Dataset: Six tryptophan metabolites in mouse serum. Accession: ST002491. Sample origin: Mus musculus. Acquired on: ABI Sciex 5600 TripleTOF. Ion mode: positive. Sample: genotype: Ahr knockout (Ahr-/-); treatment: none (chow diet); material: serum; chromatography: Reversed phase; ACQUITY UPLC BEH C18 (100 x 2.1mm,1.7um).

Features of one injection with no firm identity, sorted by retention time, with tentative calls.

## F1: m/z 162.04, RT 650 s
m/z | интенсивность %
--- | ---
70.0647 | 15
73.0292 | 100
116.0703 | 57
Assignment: Unassigned.

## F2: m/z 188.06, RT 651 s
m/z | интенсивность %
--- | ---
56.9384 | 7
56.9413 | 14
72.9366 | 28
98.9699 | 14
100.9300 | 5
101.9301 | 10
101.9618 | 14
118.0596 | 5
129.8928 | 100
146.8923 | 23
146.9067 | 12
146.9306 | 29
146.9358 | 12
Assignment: Likely inorganic or metal-containing ion. This scan alone may not settle the call.

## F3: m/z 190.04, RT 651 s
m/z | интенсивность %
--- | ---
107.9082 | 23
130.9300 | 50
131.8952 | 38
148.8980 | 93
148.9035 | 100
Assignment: Likely inorganic or metal-containing ion. This scan alone may not settle the call.

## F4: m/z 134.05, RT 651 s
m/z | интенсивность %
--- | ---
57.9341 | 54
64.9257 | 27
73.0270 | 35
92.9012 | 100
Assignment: Likely inorganic or metal-containing ion. This scan alone may not settle the call.

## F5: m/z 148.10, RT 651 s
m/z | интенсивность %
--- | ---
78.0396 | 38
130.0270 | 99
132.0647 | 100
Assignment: Likely inorganic or metal-containing ion. This scan alone may not settle the call.

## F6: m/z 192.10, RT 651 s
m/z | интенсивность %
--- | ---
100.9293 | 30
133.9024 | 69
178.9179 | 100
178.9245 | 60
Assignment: Likely inorganic or metal-containing ion. This scan alone may not settle the call.

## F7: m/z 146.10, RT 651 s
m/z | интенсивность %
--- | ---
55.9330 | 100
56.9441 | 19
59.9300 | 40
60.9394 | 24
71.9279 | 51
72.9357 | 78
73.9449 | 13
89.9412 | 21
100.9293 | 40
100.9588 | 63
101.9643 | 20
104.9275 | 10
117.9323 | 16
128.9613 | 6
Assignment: Likely inorganic or metal-containing ion.

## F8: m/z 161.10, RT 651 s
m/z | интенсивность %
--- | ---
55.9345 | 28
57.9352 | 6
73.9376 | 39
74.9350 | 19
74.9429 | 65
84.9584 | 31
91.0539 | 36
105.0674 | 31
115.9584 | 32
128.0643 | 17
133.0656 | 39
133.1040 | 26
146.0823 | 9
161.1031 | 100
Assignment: Likely inorganic or metal-containing ion. This scan alone may not settle the call.

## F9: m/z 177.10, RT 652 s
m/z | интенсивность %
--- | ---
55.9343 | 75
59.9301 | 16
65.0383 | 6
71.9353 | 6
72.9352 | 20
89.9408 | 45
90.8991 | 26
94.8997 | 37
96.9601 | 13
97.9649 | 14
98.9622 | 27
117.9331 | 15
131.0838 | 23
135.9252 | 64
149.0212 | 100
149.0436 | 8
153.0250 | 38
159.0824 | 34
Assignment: Likely inorganic or metal-containing ion. This scan alone may not settle the call.

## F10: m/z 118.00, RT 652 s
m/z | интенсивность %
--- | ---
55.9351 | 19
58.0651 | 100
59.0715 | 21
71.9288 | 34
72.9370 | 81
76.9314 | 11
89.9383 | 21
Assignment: Likely inorganic or metal-containing ion.

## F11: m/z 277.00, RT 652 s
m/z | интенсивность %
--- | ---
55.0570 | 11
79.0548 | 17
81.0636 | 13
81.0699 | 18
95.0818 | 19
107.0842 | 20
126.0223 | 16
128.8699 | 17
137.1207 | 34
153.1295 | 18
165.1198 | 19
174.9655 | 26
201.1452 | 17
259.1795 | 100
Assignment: Likely inorganic or metal-containing ion. This scan alone may not settle the call.

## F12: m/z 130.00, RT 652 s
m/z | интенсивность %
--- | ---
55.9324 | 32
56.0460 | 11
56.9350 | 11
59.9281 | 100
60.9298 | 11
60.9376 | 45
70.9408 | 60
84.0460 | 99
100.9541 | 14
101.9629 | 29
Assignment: Likely inorganic or metal-containing ion.

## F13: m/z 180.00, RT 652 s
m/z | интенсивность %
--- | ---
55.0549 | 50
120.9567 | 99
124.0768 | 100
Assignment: Likely inorganic or metal-containing ion. This scan alone may not settle the call.

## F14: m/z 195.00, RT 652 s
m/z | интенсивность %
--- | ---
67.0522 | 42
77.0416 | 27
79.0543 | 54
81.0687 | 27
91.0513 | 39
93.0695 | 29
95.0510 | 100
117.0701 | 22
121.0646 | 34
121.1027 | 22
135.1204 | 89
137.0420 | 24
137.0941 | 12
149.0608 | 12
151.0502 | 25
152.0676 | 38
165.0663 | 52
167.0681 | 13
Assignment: No annotation.

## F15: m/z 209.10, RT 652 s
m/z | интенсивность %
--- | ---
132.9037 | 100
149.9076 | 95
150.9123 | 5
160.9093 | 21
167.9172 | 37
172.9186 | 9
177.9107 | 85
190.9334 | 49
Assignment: Likely inorganic or metal-containing ion.

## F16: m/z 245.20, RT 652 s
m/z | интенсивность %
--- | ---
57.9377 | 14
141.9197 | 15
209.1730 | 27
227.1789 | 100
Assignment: Likely inorganic or metal-containing ion. This scan alone may not settle the call.

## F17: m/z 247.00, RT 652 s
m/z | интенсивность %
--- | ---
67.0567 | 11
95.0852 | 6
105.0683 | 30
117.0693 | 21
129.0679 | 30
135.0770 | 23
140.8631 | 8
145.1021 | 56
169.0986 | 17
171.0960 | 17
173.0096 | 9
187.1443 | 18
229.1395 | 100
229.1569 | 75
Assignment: Likely inorganic or metal-containing ion. This scan alone may not settle the call.

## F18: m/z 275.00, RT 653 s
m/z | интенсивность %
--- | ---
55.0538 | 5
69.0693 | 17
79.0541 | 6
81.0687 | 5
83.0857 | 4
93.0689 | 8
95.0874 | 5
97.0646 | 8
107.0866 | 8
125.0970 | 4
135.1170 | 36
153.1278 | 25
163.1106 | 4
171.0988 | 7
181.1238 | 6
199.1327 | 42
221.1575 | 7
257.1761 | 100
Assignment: By mass alone: 55.0538 C4H7+.

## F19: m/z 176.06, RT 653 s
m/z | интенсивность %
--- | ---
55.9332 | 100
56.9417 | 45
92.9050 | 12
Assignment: Likely inorganic or metal-containing ion. This scan alone may not settle the call.

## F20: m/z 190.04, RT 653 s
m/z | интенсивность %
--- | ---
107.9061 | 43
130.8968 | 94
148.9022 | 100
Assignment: Likely inorganic or metal-containing ion. This scan alone may not settle the call.

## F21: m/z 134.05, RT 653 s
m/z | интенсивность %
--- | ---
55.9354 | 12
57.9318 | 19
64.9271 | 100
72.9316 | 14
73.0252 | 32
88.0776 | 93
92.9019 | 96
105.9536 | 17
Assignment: Likely inorganic or metal-containing ion.

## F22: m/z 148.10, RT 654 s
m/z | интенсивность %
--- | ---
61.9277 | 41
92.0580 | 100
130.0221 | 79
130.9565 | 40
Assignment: Likely inorganic or metal-containing ion. This scan alone may not settle the call.

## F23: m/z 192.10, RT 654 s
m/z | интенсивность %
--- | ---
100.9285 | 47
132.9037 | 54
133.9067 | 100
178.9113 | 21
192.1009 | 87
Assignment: Likely inorganic or metal-containing ion. This scan alone may not settle the call.

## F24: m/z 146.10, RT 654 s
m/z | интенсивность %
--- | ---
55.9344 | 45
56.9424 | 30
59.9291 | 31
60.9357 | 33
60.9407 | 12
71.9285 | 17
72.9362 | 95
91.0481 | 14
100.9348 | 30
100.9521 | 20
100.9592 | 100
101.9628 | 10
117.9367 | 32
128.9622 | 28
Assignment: Likely inorganic or metal-containing ion.

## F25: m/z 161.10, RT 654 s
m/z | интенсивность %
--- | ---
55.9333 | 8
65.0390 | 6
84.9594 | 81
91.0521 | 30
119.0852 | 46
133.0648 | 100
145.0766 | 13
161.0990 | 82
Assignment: Likely inorganic or metal-containing ion. This scan alone may not settle the call.
